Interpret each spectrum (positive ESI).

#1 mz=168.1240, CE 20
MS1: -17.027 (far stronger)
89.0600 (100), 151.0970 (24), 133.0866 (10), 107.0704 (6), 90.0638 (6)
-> [M+NH4]+ of C6H14O4, probably Triethylene glycol, OCCOCCOCCO. Likely class: Organooxygen compounds. (p = 0.81). RT 201 s.
Fragment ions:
151.0970 C6H15O4+ (NH3 lost)
133.0866 C6H13O3+ (H2O + NH3 lost)
107.0704 C4H11O3+ (piece *OCCOCCO)
89.0600 C4H9O2+ (piece *CCOCCO)
Ranked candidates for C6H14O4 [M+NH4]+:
Triethylene glycol, OCCOCCOCCO (81%)
not listed (19%)

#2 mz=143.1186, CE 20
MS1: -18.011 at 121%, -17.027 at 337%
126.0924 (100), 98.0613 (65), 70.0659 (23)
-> [M+H]+ of C7H14N2O, probably 1-(3-aminopropyl)pyrrolidin-2-one, NCCCN1CCCC1=O. Likely class: Pyrrolidines. (p = 0.77). RT 203 s.
Fragment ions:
126.0924 C7H12NO+ (NH3 lost)
98.0613 C5H8NO+ (C2H7N lost)
70.0659 C4H8N+ pyrrolinium (proline/pyrrolidine immonium)
Ranked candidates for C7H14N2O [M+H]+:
1-(3-aminopropyl)pyrrolidin-2-one, NCCCN1CCCC1=O (77%)
not listed (23%)

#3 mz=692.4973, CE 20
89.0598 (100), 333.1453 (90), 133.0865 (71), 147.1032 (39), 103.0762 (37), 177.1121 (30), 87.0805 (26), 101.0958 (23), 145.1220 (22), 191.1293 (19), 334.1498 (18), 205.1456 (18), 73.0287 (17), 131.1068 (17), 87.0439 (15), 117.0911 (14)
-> By mass alone: 89.0598 C4H9O2+, 87.0439 C4H7O2+, 73.0287 C3H5O2+. Ranked ion formulas (unconfirmed): C36H70NO11+ (100% of fragment height). The spectrum may be mixed. RT 204 s.

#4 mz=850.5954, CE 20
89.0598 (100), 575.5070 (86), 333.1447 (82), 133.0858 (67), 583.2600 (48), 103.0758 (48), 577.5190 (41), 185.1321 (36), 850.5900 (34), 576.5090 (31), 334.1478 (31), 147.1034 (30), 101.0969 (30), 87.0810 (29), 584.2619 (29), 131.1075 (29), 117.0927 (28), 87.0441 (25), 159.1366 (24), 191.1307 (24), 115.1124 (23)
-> By mass alone: 89.0598 C4H9O2+, 87.0441 C4H7O2+. The spectrum may be mixed. RT 205 s.

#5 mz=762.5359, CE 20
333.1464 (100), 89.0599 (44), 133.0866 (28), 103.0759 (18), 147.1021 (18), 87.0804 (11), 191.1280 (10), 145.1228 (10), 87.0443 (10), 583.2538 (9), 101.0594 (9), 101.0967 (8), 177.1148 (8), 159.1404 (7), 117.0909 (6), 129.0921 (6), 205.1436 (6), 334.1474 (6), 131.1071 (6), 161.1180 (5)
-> By mass alone: 89.0599 C4H9O2+, 87.0443 C4H7O2+. The spectrum may be mixed. RT 207 s.

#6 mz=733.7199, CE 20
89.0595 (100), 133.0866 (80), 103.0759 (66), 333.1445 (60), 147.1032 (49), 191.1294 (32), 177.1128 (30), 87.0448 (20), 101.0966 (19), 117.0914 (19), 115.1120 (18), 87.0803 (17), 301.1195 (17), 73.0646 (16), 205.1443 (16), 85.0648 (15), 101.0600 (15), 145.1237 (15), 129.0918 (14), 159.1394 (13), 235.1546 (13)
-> By mass alone: 89.0595 C4H9O2+, 87.0448 C4H7O2+. The spectrum may be mixed. RT 208 s.

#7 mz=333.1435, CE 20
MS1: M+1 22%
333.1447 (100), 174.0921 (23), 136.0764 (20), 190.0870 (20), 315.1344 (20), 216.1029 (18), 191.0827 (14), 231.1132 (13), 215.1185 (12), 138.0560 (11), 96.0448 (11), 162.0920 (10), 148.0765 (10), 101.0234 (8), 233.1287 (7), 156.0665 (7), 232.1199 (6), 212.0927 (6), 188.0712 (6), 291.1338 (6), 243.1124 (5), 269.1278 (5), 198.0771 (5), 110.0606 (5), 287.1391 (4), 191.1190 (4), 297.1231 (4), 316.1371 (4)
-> Best ion formula, uncertain: C17H21N2O5+. This scan alone may not settle the call. (p = 0.86). RT 209 s.
Fragment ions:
333.1447 C17H21N2O5+ precursor
315.1344 C17H19N2O4+ (H2O lost)
297.1231 C17H17N2O3+ (2 H2O lost)
291.1338 C15H19N2O4+ (C2H2O lost)
287.1391 C16H19N2O3+ (CH2O2 lost)
269.1278 C16H17N2O2+ (CH2O2 + H2O lost)
243.1124 C14H15N2O2+ (C3H6O3 lost)
233.1287 C13H17N2O2+ (C4H4O3 lost)
231.1132 C13H15N2O2+ (C4H6O3 lost)
216.1029 C13H14NO2+ (C4H7NO3 lost)
215.1185 C13H15N2O+ (C4H6O4 lost)
212.0927 C10H14NO4+ (C7H7NO lost)
198.0771 C9H12NO4+ (C8H9NO lost)
191.1190 C11H15N2O+ (C6H6O4 lost)
191.0827 C10H11N2O2+ (C7H10O3 lost)
190.0870 C11H12NO2+ (C6H9NO3 lost)
188.0712 C11H10NO2+ (C6H11NO3 lost)
174.0921 C11H12NO+ (C6H9NO4 lost)
162.0920 C10H12NO+ (C7H9NO4 lost)
156.0665 C7H10NO3+ (C10H11NO2 lost)
148.0765 C9H10NO+ (C8H11NO4 lost)
138.0560 C7H8NO2+ (C10H13NO3 lost)
136.0764 C8H10NO+ (C9H11NO4 lost)
110.0606 C6H8NO+
101.0234 C4H5O3+
96.0448 C5H6NO+

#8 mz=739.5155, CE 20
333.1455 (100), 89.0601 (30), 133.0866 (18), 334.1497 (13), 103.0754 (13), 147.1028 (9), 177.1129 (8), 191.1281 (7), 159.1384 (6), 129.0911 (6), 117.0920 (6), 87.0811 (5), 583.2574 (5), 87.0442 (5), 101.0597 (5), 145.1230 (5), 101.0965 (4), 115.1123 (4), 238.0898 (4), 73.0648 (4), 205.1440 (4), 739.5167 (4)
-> By mass alone: 89.0601 C4H9O2+. Ranked ion formulas (unconfirmed): C38H76O11P+ (96% of fragment height). The spectrum may be mixed. RT 209 s.

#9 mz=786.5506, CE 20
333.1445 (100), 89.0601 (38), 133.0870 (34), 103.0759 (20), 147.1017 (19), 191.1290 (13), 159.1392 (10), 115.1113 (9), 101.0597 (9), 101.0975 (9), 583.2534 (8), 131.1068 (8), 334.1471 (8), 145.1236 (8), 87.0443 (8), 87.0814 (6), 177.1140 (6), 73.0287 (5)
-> By mass alone: 89.0601 C4H9O2+, 87.0443 C4H7O2+, 73.0287 C3H5O2+. The spectrum may be mixed. RT 216 s.

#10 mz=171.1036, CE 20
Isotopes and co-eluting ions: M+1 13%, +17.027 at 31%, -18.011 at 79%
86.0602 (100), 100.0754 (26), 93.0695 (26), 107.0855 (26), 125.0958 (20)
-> Best ion formula, uncertain: C9H15O3+. This scan alone may not settle the call. Much of the strong signal is not assigned to this ion. RT 217 s.

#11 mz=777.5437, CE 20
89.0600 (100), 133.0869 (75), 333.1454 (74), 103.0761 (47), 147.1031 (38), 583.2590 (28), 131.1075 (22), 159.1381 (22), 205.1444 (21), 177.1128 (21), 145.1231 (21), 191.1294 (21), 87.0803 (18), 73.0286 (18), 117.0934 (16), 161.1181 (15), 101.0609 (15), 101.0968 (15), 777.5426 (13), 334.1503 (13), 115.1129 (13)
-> By mass alone: 89.0600 C4H9O2+, 73.0286 C3H5O2+. The spectrum may be mixed. RT 218 s.

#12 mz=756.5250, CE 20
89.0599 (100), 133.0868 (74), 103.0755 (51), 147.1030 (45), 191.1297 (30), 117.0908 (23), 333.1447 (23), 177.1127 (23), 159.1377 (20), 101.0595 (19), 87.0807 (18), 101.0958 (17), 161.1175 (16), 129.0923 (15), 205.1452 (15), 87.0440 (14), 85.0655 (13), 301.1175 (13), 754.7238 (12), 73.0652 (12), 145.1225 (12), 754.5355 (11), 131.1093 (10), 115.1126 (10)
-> By mass alone: 89.0599 C4H9O2+, 87.0440 C4H7O2+. Ranked ion formulas (unconfirmed): C41H74NO11+ (96% of fragment height); C41H75NO9P+ (96% of fragment height). The spectrum may be mixed. RT 219 s.

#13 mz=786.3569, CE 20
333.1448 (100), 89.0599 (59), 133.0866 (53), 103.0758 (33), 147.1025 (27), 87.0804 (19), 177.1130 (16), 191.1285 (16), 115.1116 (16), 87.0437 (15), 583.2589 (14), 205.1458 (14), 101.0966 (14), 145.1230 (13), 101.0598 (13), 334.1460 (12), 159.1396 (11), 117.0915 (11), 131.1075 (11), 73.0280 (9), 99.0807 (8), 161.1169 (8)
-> By mass alone: 89.0599 C4H9O2+, 87.0437 C4H7O2+, 73.0280 C3H5O2+. The spectrum may be mixed. RT 219 s.

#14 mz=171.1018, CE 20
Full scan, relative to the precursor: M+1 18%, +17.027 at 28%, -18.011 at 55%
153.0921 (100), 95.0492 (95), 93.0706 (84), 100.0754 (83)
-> C9H15O3+; most likely C9H14O3 as [M+H]+. No structure assigned. (p = 0.84). RT 222 s.
Fragment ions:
153.0921 C9H13O2+ (H2O lost)
95.0492 C6H7O+ (C3H8O2 lost)
93.0706 C7H9+ (C2H6O3 lost)

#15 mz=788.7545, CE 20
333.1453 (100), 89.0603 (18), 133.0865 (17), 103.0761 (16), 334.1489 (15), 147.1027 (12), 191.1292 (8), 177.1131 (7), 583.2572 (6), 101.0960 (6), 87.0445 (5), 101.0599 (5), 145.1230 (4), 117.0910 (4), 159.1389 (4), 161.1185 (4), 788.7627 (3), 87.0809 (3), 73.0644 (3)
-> By mass alone: 89.0603 C4H9O2+, 87.0445 C4H7O2+. The spectrum may be mixed. RT 223 s.

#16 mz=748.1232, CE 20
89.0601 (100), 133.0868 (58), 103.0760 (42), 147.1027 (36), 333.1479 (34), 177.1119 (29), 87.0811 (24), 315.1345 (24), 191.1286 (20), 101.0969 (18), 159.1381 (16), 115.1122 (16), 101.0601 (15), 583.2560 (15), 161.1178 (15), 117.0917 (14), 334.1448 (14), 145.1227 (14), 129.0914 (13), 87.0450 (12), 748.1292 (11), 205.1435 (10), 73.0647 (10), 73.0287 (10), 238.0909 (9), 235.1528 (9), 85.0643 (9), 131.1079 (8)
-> By mass alone: 89.0601 C4H9O2+, 87.0450 C4H7O2+, 73.0287 C3H5O2+. The spectrum may be mixed. RT 224 s.

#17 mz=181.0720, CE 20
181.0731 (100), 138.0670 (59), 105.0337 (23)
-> Tentatively Theobromine, Cn1cnc2c1c(=O)[nH]c(=O)n2C (C7H8N4O2, [M+H]+). Likely class: Imidazopyrimidines. This scan alone may not settle the call. (p = 0.58). RT 226 s.
Fragment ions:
181.0731 C7H9N4O2+ precursor
138.0670 C6H8N3O+ (HNCO lost)
Ranked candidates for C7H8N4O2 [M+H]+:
Theobromine, Cn1cnc2c1c(=O)[nH]c(=O)n2C (58%)
not listed (42%)

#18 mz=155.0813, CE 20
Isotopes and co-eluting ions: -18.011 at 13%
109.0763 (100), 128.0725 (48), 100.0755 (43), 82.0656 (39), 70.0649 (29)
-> [M+H]+ of C7H10N2O2, probably 1-(cyanomethyl)pyrrolidine-2-carboxylic acid, N#CCN1CCCC1C(=O)O. Likely class: Carboxylic acids and derivatives. (p = 0.72). RT 227 s.
Fragment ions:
128.0725 C6H10NO2+ (HCN lost)
109.0763 C6H9N2+ (CH2O2 lost)
100.0755 C5H10NO+ (C2HNO lost)
82.0656 C5H8N+ (C2H3NO2 lost)
70.0649 C4H8N+ pyrrolinium (proline/pyrrolidine immonium)
Ranked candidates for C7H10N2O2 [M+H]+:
1-(cyanomethyl)pyrrolidine-2-carboxylic acid, N#CCN1CCCC1C(=O)O (72%)
not listed (28%)

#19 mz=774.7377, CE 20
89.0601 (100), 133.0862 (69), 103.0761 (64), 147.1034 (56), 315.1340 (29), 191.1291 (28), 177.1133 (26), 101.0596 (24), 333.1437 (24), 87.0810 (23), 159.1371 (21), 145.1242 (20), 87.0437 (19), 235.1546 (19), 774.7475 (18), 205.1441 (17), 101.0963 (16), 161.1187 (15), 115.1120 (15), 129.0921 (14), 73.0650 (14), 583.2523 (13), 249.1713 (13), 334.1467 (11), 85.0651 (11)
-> By mass alone: 145.1242 C8H17O2+, 89.0601 C4H9O2+, 87.0437 C4H7O2+. The spectrum may be mixed. RT 228 s.

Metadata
Sample origin: Homo sapiens
Acquired on: Bruker Impact II QqTOF
Preparation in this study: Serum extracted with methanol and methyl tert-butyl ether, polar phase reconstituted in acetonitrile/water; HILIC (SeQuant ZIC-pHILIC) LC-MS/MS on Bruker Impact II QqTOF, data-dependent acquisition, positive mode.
This injection: material: serum; method: HILIC; SeQuant ZIC-pHILIC Column; Bruker Impact II QqTOF; clinical group: compensated NAFLD-related cirrhosis; chromatography: HILIC; SeQuant ZIC-pHILIC Column
Data set: Cirrhosis-related metabolomics study
Accession: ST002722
